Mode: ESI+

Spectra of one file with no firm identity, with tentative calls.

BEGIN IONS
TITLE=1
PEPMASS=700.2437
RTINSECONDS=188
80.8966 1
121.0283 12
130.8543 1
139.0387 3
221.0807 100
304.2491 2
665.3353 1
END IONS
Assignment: Likely Tenuifoliside A, COc1cc(C=CC(=O)OC2C(O)C(CO)OC2(CO)OC2OC(COC(=O)c3ccc(O)cc3)C(O)C(O)C2O)cc(OC)c1OC or a close isomer (C31H38O17, [M+NH4]+).
Chance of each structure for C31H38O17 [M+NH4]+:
Tenuifoliside A, COc1cc(C=CC(=O)OC2C(O)C(CO)OC2(CO)OC2OC(COC(=O)c3ccc(O)cc3)C(O)C(O)C2O)cc(OC)c1OC: 0.43
COc1cc(C=CC(=O)OCC2OC(OC3(CO)OC(CO)C(O)C3OC(=O)c3ccc(O)cc3)C(O)C(O)C2O)cc(OC)c1OC: 0.22
COc1cc(C=CC(=O)OC2C(O)C(CO)OC(OC3(CO)OC(COC(=O)c4ccc(O)cc4)C(O)C3O)C2O)cc(OC)c1OC: 0.14
other: 0.21
Assigned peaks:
221.0807 C12H13O4+
121.0283 C7H5O2+

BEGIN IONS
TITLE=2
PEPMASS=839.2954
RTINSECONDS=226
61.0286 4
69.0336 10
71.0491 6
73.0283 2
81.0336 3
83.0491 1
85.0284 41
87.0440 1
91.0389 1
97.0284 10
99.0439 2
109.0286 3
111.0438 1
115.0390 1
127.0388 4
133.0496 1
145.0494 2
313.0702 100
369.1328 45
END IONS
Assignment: [M+H]+ of C39H50O20; a weak lead is COc1ccc(-c2oc3c(CC=C(C)C)c(OC4OC(CO)C(O)C(O)C4O)cc(O)c3c(=O)c2OC2OC(CO)C(O)C(O)C2OC2OC(C)C(O)C(O)C2O)cc1 or something close to it. Class: Flavonoids.
Chance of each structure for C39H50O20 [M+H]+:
Epimedin A1, COc1ccc(-c2oc3c(CC=C(C)C)c(OC4OC(CO)C(O)C(O)C4O)cc(O)c3c(=O)c2OC2OC(C)C(O)C(OC3OC(CO)C(O)C(O)C3O)C2O)cc1: 0.21
COc1ccc(-c2oc3c(CC=C(C)C)c(OC4OC(CO)C(O)C(O)C4O)cc(O)c3c(=O)c2OC2OC(CO)C(O)C(O)C2OC2OC(C)C(O)C(O)C2O)cc1: 0.14
other: 0.65
Assigned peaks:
369.1328 C21H21O6+
313.0702 C17H13O6+
127.0388 C6H7O3+
97.0284 C5H5O2+
85.0284 C4H5O2+
71.0491 C4H7O+
69.0336 C4H5O+

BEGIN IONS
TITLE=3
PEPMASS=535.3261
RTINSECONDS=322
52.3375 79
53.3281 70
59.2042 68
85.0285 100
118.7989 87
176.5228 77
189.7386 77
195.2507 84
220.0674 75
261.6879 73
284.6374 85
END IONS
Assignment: The ion is C30H47O8+. A better scan would help confirm this. Some main peaks are unassigned, so the spectrum may be mixed.

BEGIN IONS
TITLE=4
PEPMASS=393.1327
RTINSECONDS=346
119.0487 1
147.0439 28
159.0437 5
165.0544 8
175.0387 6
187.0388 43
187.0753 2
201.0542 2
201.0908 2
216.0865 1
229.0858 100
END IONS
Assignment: [M+H]+ of C23H20O6; best candidate, uncertain: CC(C)(OC(=O)C=Cc1ccc(O)cc1)C1Cc2c(ccc3ccc(=O)oc23)O1. Class: Coumarins and derivatives.
Chance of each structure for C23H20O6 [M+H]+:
CC(C)(OC(=O)C=Cc1ccc(O)cc1)C1Cc2c(ccc3ccc(=O)oc23)O1: 0.68
CC(C)(OC(=O)C=Cc1ccc(O)cc1)C1Cc2cc3ccc(=O)oc3cc2O1: 0.05
CC1(C)Oc2ccc3ccc(=O)oc3c2CC1OC(=O)C=Cc1ccc(O)cc1: 0.03
other: 0.24
Assigned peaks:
229.0858 C14H13O3+
187.0388 C11H7O3+
175.0387 C10H7O3+
165.0544 C9H9O3+
159.0437 C10H7O2+
147.0439 C9H7O2+

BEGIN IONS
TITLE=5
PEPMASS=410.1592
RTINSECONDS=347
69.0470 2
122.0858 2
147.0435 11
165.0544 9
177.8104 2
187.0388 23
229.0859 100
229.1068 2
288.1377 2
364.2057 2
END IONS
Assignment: [M+NH4]+ of C23H20O6; best candidate, uncertain: CC(C)(OC(=O)C=Cc1ccc(O)cc1)C1Cc2c(ccc3ccc(=O)oc23)O1. Class: Coumarins and derivatives.
Chance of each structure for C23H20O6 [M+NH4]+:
CC(C)(OC(=O)C=Cc1ccc(O)cc1)C1Cc2c(ccc3ccc(=O)oc23)O1: 0.62
CC1(C)Oc2ccc3ccc(=O)oc3c2CC1OC(=O)C=Cc1ccc(O)cc1: 0.04
other: 0.34
Assigned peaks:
229.0859 C14H13O3+
187.0388 C11H7O3+
165.0544 C9H9O3+
147.0435 C9H7O2+

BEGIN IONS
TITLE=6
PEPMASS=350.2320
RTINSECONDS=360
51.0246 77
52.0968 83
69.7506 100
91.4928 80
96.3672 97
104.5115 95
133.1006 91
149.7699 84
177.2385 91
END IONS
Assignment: The ion is C20H32NO4+. A better scan would help confirm this. Some main peaks are unassigned, so the spectrum may be mixed.
